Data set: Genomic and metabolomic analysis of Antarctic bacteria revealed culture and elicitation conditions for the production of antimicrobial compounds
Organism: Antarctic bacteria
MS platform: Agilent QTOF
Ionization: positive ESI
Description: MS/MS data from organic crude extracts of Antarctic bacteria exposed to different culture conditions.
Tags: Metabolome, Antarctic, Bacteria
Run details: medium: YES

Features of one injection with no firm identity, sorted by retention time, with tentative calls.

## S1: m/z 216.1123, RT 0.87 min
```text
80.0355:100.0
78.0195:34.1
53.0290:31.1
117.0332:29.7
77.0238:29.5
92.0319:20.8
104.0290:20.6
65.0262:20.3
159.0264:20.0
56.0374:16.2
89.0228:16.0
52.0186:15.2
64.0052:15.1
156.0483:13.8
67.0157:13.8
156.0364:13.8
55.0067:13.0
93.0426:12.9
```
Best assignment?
Ion C12H14N3O+, likely [M+H]+ of C12H13N3O; structure open. A better scan would help confirm this. Estimated probability 0.77.

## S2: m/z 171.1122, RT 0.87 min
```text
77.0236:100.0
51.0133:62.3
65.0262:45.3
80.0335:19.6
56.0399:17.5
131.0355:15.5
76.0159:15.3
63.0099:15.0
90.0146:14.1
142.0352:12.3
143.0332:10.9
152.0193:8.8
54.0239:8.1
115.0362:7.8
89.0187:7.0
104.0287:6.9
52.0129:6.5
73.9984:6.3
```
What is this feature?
Tentative composition C8H15N2O2+. A better scan would help confirm this. Some main peaks are unassigned, so the spectrum may be mixed.

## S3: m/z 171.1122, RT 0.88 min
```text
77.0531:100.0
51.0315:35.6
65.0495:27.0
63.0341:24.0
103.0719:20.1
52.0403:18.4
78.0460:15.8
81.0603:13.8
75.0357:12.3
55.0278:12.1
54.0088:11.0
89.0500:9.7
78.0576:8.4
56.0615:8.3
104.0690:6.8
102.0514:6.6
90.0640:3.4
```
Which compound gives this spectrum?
Tentative composition C8H15N2O2+. A better scan would help confirm this. Some main peaks are unassigned, so the spectrum may be mixed.
